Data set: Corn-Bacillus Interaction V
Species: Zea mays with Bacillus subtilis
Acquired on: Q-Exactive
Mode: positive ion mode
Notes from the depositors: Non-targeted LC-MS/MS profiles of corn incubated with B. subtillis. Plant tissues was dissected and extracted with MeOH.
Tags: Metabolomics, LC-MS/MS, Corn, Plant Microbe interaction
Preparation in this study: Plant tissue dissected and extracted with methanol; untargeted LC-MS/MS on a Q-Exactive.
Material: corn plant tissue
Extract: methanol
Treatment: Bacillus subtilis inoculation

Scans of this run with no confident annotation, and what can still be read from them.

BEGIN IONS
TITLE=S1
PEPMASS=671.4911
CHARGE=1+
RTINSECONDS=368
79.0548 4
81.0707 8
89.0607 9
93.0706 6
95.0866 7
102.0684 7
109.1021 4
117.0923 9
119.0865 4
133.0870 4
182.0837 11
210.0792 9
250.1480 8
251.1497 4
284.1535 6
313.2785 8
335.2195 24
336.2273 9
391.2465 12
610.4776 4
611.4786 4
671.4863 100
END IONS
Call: Fragments with one fitting formula: 93.0706 C7H9+, 81.0707 C6H9+, 79.0548 C6H7+. Formula: undetermined. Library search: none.

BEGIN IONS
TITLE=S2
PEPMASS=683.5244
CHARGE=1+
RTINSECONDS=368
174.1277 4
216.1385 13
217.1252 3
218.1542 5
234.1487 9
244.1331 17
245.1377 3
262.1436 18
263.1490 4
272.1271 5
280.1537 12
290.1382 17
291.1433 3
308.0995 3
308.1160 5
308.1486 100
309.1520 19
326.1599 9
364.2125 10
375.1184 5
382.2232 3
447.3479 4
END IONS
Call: Tentative composition C38H71N2O8+. Confidence 0.58.
Peak formulas, by exact mass: 364.2125 C20H30NO5+; 326.1599 C16H24NO6+; 308.1486 C16H22NO5+; 290.1382 C16H20NO4+; 280.1537 C15H22NO4+; 272.1271 C16H18NO3+; 262.1436 C15H20NO3+; 244.1331 C15H18NO2+; 234.1487 C14H20NO2+; 218.1542 C14H20NO+; 216.1385 C14H18NO+; 174.1277 C12H16N+

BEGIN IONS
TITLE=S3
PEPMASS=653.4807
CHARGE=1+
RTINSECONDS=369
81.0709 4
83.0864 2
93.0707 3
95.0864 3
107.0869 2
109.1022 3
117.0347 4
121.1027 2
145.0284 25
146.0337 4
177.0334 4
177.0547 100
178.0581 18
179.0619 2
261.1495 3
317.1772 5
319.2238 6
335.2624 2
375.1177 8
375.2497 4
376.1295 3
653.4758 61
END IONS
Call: Tentative composition C37H66NO8+. What was isolated is the M+1 isotope of that ion. Confidence 0.53.

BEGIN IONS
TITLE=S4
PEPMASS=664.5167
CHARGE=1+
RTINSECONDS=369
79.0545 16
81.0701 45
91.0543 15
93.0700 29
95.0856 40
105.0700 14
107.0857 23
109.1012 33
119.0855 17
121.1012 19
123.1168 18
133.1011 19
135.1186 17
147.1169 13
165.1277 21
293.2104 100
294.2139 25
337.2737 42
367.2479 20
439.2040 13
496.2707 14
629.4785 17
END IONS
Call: Tentative composition C39H70NO7+.
Peak formulas, by exact mass: 629.4785 C39H65O6+ loss of H2O + NH3; 367.2479 C21H35O5+; 337.2737 C21H37O3+; 293.2104 C18H29O3+; 165.1277 C11H17O+; 147.1169 C11H15+; 133.1011 C10H13+; 123.1168 C9H15+; 119.0855 C9H11+; 109.1012 C8H13+; 107.0857 C8H11+; 105.0700 C8H9+; 95.0856 C7H11+; 93.0700 C7H9+; 91.0543 C7H7+; 81.0701 C6H9+; 79.0545 C6H7+

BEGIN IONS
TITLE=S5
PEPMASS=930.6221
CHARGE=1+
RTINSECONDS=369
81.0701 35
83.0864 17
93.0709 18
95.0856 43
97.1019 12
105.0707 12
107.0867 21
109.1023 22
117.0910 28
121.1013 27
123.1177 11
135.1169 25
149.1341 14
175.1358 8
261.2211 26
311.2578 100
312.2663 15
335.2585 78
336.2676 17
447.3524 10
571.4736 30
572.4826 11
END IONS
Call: Fragments with one fitting formula: 135.1169 C10H15+, 117.0910 C6H13O2+, 105.0707 C8H9+, 97.1019 C7H13+, 95.0856 C7H11+, 81.0701 C6H9+. Formula: undetermined. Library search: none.

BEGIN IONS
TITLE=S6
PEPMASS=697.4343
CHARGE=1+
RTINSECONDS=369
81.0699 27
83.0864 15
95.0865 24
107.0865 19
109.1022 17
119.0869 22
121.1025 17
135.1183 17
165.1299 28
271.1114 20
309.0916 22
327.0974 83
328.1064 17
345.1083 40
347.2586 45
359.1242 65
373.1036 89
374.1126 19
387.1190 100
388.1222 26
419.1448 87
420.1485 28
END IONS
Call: Fragments with one fitting formula: 83.0864 C6H11+, 81.0699 C6H9+. Formula: undetermined. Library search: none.

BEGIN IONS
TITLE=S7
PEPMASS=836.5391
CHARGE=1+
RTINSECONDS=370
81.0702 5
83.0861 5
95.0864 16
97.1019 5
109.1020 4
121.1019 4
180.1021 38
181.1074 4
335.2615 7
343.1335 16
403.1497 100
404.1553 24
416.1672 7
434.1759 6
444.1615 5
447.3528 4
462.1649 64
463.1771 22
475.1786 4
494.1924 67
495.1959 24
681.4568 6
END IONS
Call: Fragments with one fitting formula: 97.1019 C7H13+, 95.0864 C7H11+. Formula: undetermined. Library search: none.

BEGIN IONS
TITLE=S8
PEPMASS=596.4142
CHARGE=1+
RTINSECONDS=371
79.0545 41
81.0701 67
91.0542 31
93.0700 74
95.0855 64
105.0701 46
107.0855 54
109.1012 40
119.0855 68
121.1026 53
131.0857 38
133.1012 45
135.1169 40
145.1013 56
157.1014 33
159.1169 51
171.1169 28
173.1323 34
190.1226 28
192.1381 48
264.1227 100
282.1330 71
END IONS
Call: Fragments with one fitting formula: 173.1323 C13H17+, 171.1169 C13H15+, 159.1169 C12H15+, 157.1014 C12H13+, 145.1013 C11H13+, 135.1169 C10H15+, 133.1012 C10H13+, 131.0857 C10H11+, 119.0855 C9H11+, 109.1012 C8H13+, 107.0855 C8H11+, 105.0701 C8H9+, 95.0855 C7H11+, 93.0700 C7H9+, 91.0542 C7H7+, 81.0701 C6H9+, 79.0545 C6H7+. Formula candidates: C33H58NO8+ (score 0.50, explains 95%). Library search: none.
